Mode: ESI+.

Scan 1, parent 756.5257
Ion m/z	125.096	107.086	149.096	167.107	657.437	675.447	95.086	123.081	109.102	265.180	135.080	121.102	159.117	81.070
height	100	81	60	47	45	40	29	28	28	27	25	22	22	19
ion	C8H13O+	C8H11+	C10H13O+	C10H15O2+	C39H61O8+ loss of C2H13NO3	C39H63O9+ loss of C2H11NO2	C7H11+	C8H11O+	C8H13+	C16H25O3+	C9H11O+	C9H13+	C12H15+	C6H9+
Assignment: [M+NH4]+ of C41H70O11; a weak lead is COCC1(O)OC(C2CC(C)C(C3(C)CCC(C4(C)CC(C)C5(OC(CC6CCC(C)C(C(C)C(=O)O)O6)CC(OC)C5C)O4)O3)O2)C(C)CC1C or something close to it. Estimated probability 0.52. Observed at 14.0 min.

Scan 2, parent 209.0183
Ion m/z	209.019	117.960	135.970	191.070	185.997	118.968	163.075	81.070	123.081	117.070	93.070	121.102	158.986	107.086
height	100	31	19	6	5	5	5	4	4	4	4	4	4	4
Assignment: Formula: undetermined. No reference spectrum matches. Observed at 13.9 min.

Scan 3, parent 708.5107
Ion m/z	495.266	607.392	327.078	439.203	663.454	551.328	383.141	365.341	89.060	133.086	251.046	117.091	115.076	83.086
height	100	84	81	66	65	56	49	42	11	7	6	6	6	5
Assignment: Precursor loses C2H7N to 663.454. By mass alone: 133.086 C6H13O3+, 117.091 C6H13O2+, 115.076 C6H11O2+, 89.060 C4H9O2+. Formula: undetermined. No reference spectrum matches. Observed at 13.9 min.

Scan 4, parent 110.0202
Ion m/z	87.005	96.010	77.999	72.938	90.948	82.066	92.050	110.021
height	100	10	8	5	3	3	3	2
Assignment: Reads as magnesium adduct ion (MgC2H4N3O+). This scan alone may not settle the call. Estimated probability 0.90. Observed at 14.1 min.

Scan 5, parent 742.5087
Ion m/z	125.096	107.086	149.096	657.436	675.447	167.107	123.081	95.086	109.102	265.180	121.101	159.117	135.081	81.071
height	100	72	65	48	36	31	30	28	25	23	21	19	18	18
ion	C8H13O+	C8H11+	C10H13O+	C39H61O8+ loss of CH11NO3	C39H63O9+ loss of CH9NO2	C10H15O2+	C8H11O+	C7H11+	C8H13+	C16H25O3+	C9H13+	C12H15+	C9H11O+	C6H9+
Assignment: Tentatively Nigericin, COC1CC(CC2CCC(C)C(C(C)C(=O)O)O2)OC2(OC(C)(C3CCC(C)(C4OC(C5OC(O)(CO)C(C)CC5C)CC4C)O3)CC2C)C1C (C40H68O11, [M+NH4]+). Estimated probability 0.52. Observed at 13.6 min.
Candidates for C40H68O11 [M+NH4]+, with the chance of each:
  Nigericin, COC1CC(CC2CCC(C)C(C(C)C(=O)O)O2)OC2(OC(C)(C3CCC(C)(C4OC(C5OC(O)(CO)C(C)CC5C)CC4C)O3)CC2C)C1C (0.52)
  Abierixin, COC1CC(CC(O)CCC(C)C=C(C)C(=O)O)OC2(OC(C)(C3CCC(C)(C4OC(C5OC(O)(CO)C(C)CC5C)CC4C)O3)CC2C)C1C (0.12)
  CC1CC(C)C(O)(CO)OC1C1CC(C)C(C2(C)CCC(C3(C)CC(C)C4(OC(CC5CCC(C)C(C(C)C(=O)O)O5)CC(CO)C4C)O3)O2)O1 (0.04)
  other (0.32)

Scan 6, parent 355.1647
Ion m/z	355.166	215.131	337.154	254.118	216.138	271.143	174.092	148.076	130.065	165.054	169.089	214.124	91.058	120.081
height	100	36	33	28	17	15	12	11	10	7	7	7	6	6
ion	precursor	C14H17NO+•	-	C16H16NO2+	C14H18NO+	-	C11H12NO+	C9H10NO+	C9H8N+	C9H9O3+	C12H11N+•	C14H16NO+	-	C8H10N+
Assignment: Tentatively Asperorydine H, CNc1cccc2c1C(=O)C1C3C(O)=C(C(C)=O)C(=O)N3C(C)(C)C1C2 (C20H22N2O4, [M+H]+). Estimated probability 0.63. Observed at 13.5 min.
Candidates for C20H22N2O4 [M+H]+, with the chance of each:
  Asperorydine H, CNc1cccc2c1C(=O)C1C3C(O)=C(C(C)=O)C(=O)N3C(C)(C)C1C2 (0.63)
  other (0.37)

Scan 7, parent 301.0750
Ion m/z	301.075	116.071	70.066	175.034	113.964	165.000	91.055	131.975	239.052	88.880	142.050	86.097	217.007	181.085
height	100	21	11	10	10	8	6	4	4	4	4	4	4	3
ion	precursor	-	C4H8N+	-	C3NO2S+	-	C7H7+	-	C13H9N3S+•	-	-	-	-	-
Assignment: Best ion formula, uncertain: C14H13N4O2S+. This scan alone may not settle the call. Estimated probability 0.81. Observed at 13.4 min.

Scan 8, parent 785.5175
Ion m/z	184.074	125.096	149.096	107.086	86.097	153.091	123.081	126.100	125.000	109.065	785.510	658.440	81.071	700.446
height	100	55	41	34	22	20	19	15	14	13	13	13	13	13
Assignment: Tentatively the lipid PS 36:4 (C42H74NO10P, [M+H]+). The selected precursor is its M+1 isotope peak. Estimated probability 0.62. Observed at 13.4 min.

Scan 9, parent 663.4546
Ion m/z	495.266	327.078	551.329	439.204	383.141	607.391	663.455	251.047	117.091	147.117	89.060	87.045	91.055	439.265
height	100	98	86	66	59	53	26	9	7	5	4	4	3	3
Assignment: By mass alone: 147.117 C11H15+, 117.091 C6H13O2+. Formula candidates: C42H64O4P+ (94% of fragment height). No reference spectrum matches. Observed at 13.9 min.

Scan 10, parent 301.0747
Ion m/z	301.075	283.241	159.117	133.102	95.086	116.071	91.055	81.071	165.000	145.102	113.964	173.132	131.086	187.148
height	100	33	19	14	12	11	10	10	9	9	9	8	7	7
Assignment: By mass alone: 159.117 C12H15+, 145.102 C11H13+, 133.102 C10H13+, 131.086 C10H11+, 95.086 C7H11+, 91.055 C7H7+, 81.071 C6H9+. Commonly read as 91.055 (benzyl or tropylium), though other structures fit. Formula: undetermined. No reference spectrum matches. Observed at 13.8 min.

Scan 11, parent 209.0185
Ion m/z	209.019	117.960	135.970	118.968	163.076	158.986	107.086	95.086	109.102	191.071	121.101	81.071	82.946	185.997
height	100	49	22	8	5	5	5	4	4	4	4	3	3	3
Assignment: Formula: undetermined. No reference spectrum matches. Observed at 13.5 min.

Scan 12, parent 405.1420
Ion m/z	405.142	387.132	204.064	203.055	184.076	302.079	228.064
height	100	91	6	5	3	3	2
ion	precursor	C21H20N2NaO4+ loss of H2O	C9H11NNaO3+	-	-	-	-
Assignment: C21H22N2NaO5+; most likely C21H22N2O5 as [M+Na]+. No structure assigned. Estimated probability 0.76. Observed at 13.7 min.

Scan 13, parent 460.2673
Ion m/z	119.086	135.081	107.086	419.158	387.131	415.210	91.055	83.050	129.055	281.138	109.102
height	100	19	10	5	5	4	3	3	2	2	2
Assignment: By mass alone: 135.081 C9H11O+, 119.086 C9H11+, 107.086 C8H11+. Formula: undetermined. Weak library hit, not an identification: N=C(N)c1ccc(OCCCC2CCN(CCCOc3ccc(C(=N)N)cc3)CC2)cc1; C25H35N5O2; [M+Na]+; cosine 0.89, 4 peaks. Observed at 13.9 min.

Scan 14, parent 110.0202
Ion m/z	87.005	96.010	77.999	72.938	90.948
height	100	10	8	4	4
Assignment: Reads as magnesium adduct ion (MgC2H4N3O+). Estimated probability 0.92. Observed at 13.7 min.

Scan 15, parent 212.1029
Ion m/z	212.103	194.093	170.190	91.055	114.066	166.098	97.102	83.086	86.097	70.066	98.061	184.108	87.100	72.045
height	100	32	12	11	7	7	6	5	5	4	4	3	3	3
ion	precursor	C9H12N3O2+ loss of H2O	-	C7H7+	C4H8N3O+ loss of C5H6O2	C8H12N3O+ loss of CH2O2	C7H13+	C6H11+	C5H12N+	C4H8N+	C5H8NO+	C8H14N3O2+ loss of CO	-	C3H6NO+
Assignment: Best ion formula, uncertain: C9H14N3O3+. Estimated probability 0.81. Observed at 13.4 min.

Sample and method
Mass spectrometer: Q Exactive
Study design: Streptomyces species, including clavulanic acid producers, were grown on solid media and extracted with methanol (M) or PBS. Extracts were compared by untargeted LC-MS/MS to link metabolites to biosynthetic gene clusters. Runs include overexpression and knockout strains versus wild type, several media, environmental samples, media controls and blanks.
Sample: run type: blank
Data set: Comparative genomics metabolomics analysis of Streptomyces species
